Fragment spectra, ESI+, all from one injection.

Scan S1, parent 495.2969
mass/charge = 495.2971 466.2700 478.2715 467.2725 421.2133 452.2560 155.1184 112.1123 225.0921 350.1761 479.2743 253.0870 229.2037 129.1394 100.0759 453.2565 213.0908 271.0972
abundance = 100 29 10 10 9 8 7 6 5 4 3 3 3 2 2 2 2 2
label = [precursor] [C27H36N3O4+] [C28H36N3O4+] - [C25H29N2O4+] [C26H34N3O4+] [C8H15N2O+] [C7H14N+] [C15H13O2+] [C22H24NO3+] - [C16H13O3+] [C11H25N4O+] [C7H17N2+] [C5H10NO+] - [C14H13O2+] -
Annotation: Ion C28H39N4O4+, likely [M+H]+ of C28H38N4O4; structure open. Class: Macrolactams. Retention 192 s.
Chance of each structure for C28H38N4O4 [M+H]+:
- O=C1CC2NCCCNCCCCN(CCCN1)C(=O)CCc1ccc(O)c(c1)Oc1ccc2cc1 (in silico) (0.17)
- none of these (0.83)

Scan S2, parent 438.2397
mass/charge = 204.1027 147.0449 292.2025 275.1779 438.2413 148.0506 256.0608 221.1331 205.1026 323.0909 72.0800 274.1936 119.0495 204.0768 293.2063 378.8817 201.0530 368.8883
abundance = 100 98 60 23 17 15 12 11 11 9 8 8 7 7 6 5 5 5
label = [C12H14NO2+ (piece *CCCNC(=O)C=Cc1ccc(O)cc1)] [C9H7O2+ coumaroyl acylium] [C16H26N3O2+] - [precursor] - [C14H10NO4+] [C17H17+] [C16H13+] - [C4H10N+] [C16H24N3O+] [C8H7O+ (piece *C=Cc1ccc(O)cc1)] [C10H10N3O2+] - - - -
Annotation: [M+H]+ of C25H31N3O4, probably Dicoumaroyl Spermidine, O=C(C=Cc1ccc(O)cc1)NCCCCNCCCNC(=O)C=Cc1ccc(O)cc1. Retention 218 s.
Chance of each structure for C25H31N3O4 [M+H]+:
- Dicoumaroyl Spermidine, O=C(C=Cc1ccc(O)cc1)NCCCCNCCCNC(=O)C=Cc1ccc(O)cc1 (0.77)
- O=C1CC(c2ccc(O)cc2)NCCCN(C(=O)C=Cc2ccc(O)cc2)CCCCN1 (0.07)
- none of these (0.16)

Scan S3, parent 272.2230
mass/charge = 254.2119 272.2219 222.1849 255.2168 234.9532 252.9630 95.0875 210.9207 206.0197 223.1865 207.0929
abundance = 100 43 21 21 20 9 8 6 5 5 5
label = [C15H28NO2+] [precursor] [C14H24NO+] - - - [C7H11+] - - - -
Annotation: Tentatively COC(=O)CCCCCCCC1CCC(O)C(C)N1 (C15H29NO3, [M+H]+). Retention 234 s.
Chance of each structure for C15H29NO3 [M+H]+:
- COC(=O)CCCCCCCC1CCC(O)C(C)N1 (0.53)
- none of these (0.47)

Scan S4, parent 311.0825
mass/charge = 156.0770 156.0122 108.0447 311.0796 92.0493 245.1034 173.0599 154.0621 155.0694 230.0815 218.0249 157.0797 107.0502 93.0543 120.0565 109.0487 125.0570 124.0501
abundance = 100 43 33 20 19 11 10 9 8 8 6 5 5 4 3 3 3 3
label = [C6H10N3O2+ (piece *Nc1cc(OC)nc(OC)n1)] [C6H6NO2S+ (piece *S(=O)(=O)c1ccc(N)cc1)] [C6H6NO+] [precursor] [C6H6N+ (piece *c1ccc(N)cc1)] [C12H13N4O2+] - [C6H8N3O2+ (piece *Nc1cc(OC)nc(OC)n1)] - - - - [C7H7O+] - - - - -
Annotation: [M+H]+ of C12H14N4O4S, probably Sulfadimethoxine, COc1cc(NS(=O)(=O)c2ccc(N)cc2)nc(OC)n1. Class: Benzene and substituted derivatives. This scan alone may not settle the call. Retention 253 s.
Chance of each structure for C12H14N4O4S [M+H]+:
- Sulfadimethoxine, COc1cc(NS(=O)(=O)c2ccc(N)cc2)nc(OC)n1 (0.73)
- sulphamoprine, COc1cc(OC)nc(NS(=O)(=O)c2ccc(N)cc2)n1 (0.08)
- Sulfadoxine, COc1ncnc(NS(=O)(=O)c2ccc(N)cc2)c1OC (0.05)
- none of these (0.14)

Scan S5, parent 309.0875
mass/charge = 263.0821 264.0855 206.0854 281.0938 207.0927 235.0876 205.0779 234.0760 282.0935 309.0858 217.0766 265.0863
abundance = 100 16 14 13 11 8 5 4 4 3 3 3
label = [C16H11N2O2+] - - [C16H13N2O3+] [C14H11N2+] [C15H11N2O+] [C14H9N2+] - - [precursor] - -
Annotation: [M+H]+ of C17H12N2O4, probably Flazin, O=C(O)c1cc2c([nH]c3ccccc32)c(-c2ccc(CO)o2)n1. Class: Harmala alkaloids. Retention 263 s.
Chance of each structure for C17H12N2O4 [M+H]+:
- Flazin, O=C(O)c1cc2c([nH]c3ccccc32)c(-c2ccc(CO)o2)n1 (0.81)
- none of these (0.19)

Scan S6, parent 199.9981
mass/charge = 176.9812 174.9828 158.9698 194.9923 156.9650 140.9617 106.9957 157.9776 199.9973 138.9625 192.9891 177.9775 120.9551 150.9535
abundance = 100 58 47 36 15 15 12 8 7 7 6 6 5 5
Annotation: Likely inorganic or metal-containing ion. Retention 263 s.

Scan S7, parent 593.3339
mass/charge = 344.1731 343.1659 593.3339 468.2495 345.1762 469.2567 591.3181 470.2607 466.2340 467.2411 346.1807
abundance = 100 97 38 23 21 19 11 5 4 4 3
label = - - [precursor] - - [C28H37O6+] - - - - -
Annotation: Ion C33H45N4O6+, likely [M+H]+ of C33H44N4O6; structure open. Class: Tetrapyrroles and derivatives. Retention 264 s.
Chance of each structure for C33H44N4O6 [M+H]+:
- CCC1=C(C)C(=O)NC1CC1=NC(=Cc2[nH]c(CC3NC(=O)C(CC)C3C)c(C)c2CCC(=O)O)C(CCC(=O)O)=C1C (in silico) (0.12)
- CCC=C(C)C(Cc1[nH]c(C=C2N=C(CC3NC(=O)C(C)=C3CC)C(C)=C2CCC(=O)O)c(CCC(=O)O)c1C)NC=O (0.04)
- none of these (0.84)

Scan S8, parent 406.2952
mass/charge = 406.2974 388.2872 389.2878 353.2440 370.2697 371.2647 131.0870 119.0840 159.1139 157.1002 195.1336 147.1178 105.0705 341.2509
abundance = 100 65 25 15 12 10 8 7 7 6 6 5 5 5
label = [precursor] [C24H38NO3+] - [C24H33O2+] - - [C10H11+] [C9H11+] - [C12H13+] - [C11H15+] [C8H9+] [C23H33O2+]
Annotation: Ion C24H40NO4+, likely [M+H]+ of C24H39NO4; structure open. Retention 265 s.
Chance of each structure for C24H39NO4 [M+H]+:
- CC(CCC(=O)O)C1CCC2C3NC(=O)CC4CC(O)CCC4(C)C3CCC12C (0.14)
- CC(CCC(=O)O)C1CCC2C3C(=NO)CC4CC(O)CCC4(C)C3CCC12C (0.10)
- CC(CCC(=O)O)C1CCC2C3CCC4CC(O)CCC4(C)C3CC(=O)NC12C (0.04)
- none of these (0.72)

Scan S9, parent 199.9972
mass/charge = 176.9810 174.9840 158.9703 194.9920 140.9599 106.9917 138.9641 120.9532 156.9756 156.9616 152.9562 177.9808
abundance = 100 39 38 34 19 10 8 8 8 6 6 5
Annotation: Likely inorganic or metal-containing ion. Retention 284 s.

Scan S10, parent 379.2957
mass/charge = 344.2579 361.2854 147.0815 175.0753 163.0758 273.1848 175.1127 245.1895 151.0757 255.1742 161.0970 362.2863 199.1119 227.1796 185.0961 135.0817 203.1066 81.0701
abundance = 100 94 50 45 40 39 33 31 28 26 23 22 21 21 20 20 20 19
label = [C22H34NO2+] [C22H37N2O2+] [C10H11O+] [C11H11O2+] [C10H11O2+] - [C12H15O+] [C17H25O+] [C9H11O2+] - [C11H13O+] - [C14H15O+] - [C13H13O+] [C9H11O+] [C13H15O2+] [C6H9+]
Annotation: Ion C22H39N2O3+, likely [M+H]+ of C22H38N2O3; structure open. Retention 310 s.

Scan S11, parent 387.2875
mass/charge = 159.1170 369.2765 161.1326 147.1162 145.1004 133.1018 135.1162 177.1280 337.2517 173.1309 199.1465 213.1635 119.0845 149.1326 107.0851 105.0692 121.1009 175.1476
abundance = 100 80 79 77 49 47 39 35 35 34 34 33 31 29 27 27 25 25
label = [C12H15+] [C25H37O2+] [C12H17+] [C11H15+] [C11H13+] [C10H13+] [C10H15+] [C12H17O+] [C24H33O+] [C13H17+] [C15H19+] [C16H21+] [C9H11+] [C11H17+] [C8H11+] [C8H9+] [C9H13+] [C13H19+]
Annotation: [M+H-2H2O]+ of C25H42O5; probably COC(=O)CCC(C)C1CCC2C3C(O)C(O)C4CC(O)CCC4(C)C3CCC12C or a near isomer. Class: Steroids and steroid derivatives. This scan alone may not settle the call. Retention 349 s.
Chance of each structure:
- COC(=O)CCC(C)C1CCC2C3C(O)C(O)C4CC(O)CCC4(C)C3CCC12C as [M+H-2H2O]+ (0.19)
- COC(=O)CCC(C)C1CCC2C3C(O)CC4(O)CC(O)CCC4(C)C3CCC12C as [M+H-2H2O]+ (0.06)
- COC(=O)CCC(C)C1CCC2C3CC(=O)C4CC(O)CCC4(C)C3CCC12C as [M+H-H2O]+ (0.03)
- none of these (0.72)

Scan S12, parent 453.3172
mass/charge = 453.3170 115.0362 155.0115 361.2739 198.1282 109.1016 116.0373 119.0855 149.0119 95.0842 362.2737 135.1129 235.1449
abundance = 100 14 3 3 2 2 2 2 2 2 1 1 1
label = [precursor] [C3H8NaO3+] - - - [C8H13+] - [C9H11+] - - - - -
Annotation: Ion C24H46NaO6+, likely [M+Na]+ of C24H46O6; structure open. Retention 419 s.

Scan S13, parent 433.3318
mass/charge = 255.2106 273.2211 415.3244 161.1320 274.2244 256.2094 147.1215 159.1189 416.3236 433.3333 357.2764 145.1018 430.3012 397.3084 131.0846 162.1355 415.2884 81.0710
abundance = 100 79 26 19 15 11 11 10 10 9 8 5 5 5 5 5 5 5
label = [C19H27+] [C19H29O+] [C27H43O3+] [C12H17+] - - - [C12H15+] - [precursor] [C24H37O2+] [C11H13+] - [C27H41O2+] [C10H11+] - - [C6H9+]
Annotation: [M+H]+ of C27H44O4; a weak lead is Barbourgenin, CC1C2C(CC3C4CCC5CC(O)CCC5(C)C4CCC32C)OC12CCC(CO)CO2 or something close to it. Retention 434 s.

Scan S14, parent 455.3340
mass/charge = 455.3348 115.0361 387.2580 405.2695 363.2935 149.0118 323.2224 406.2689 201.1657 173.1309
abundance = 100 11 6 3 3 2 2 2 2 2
label = [precursor] [C3H8NaO3+] - - [C23H39O3+] - [C17H32NaO4+] - [C15H21+] -
Annotation: Ion C24H48NaO6+, likely [M+Na]+ of C24H48O6; structure open. This scan alone may not settle the call. Retention 448 s.

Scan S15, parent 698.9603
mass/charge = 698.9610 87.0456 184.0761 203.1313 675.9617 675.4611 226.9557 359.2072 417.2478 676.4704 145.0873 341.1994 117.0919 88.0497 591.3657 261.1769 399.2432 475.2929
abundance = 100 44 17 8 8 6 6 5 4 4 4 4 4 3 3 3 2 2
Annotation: Likely siloxane background ion. This scan alone may not settle the call. Retention 555 s.

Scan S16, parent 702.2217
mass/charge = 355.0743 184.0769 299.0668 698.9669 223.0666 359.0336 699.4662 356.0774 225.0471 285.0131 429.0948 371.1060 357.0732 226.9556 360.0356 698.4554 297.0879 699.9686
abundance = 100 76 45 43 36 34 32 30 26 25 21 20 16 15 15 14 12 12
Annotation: Likely siloxane background ion. Retention 562 s.

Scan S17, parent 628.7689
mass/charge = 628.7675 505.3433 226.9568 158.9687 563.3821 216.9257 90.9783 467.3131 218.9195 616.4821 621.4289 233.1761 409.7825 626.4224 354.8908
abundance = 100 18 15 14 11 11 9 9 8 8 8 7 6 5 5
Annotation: Likely inorganic or metal-containing ion. This scan alone may not settle the call. Retention 643 s.

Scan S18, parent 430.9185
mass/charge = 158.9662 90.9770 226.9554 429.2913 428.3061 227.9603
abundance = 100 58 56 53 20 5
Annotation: Likely salt cluster ion: C6H6O12Na7+. Retention 652 s.

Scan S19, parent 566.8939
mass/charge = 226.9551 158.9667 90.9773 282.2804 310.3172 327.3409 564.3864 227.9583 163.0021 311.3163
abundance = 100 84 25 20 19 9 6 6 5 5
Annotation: Likely inorganic or metal-containing ion. Retention 656 s.

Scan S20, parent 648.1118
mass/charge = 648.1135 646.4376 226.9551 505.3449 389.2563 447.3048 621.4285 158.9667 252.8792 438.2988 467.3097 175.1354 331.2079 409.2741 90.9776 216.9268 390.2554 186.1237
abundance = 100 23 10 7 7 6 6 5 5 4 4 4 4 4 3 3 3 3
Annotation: Likely inorganic or metal-containing ion. This scan alone may not settle the call. Retention 660 s.

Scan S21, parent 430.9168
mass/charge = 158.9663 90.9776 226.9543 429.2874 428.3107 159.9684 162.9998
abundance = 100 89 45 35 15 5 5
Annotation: Likely salt cluster ion: C6H6O12Na7+. Retention 683 s.

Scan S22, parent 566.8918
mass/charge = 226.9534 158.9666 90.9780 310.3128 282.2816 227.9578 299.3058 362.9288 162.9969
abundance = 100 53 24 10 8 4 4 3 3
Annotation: Likely inorganic or metal-containing ion. Retention 687 s.

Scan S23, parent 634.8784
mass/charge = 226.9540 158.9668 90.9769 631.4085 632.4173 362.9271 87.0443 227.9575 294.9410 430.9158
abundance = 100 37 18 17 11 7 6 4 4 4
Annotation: Likely inorganic or metal-containing ion. Retention 687 s.

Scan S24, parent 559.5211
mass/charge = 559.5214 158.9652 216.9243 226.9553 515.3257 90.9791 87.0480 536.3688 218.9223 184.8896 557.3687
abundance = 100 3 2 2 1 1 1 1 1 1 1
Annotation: The ion is C34H68N2NaO2+. Another ion of the same compound would help confirm this. Retention 690 s.

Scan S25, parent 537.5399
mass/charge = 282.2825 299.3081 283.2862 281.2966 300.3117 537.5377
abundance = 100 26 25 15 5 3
label = [C18H36NO+] [C18H39N2O+] - [C18H37N2+] - [precursor]
Annotation: [M+H]+ of C34H68N2O2; a weak lead is N-[2-(hexadecanoylamino)ethyl]hexadecanamide, CCCCCCCCCCCCCCCC(=O)NCCNC(=O)CCCCCCCCCCCCCCC or something close to it. Class: Fatty Acyls. Retention 691 s.
Chance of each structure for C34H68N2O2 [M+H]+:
- N-[2-(hexadecanoylamino)ethyl]hexadecanamide, CCCCCCCCCCCCCCCC(=O)NCCNC(=O)CCCCCCCCCCCCCCC (0.68)
- none of these (0.32)

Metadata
Species: Mus musculus
Acquired on: maXis
Study design: Mouse samples analysed by C18 reversed-phase LC-MS/MS in 96-well plate format as part of a SEED project.
Preparation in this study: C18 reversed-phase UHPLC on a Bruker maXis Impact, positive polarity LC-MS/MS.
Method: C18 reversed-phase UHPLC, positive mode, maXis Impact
Title: SEED - select analysis files
Accession: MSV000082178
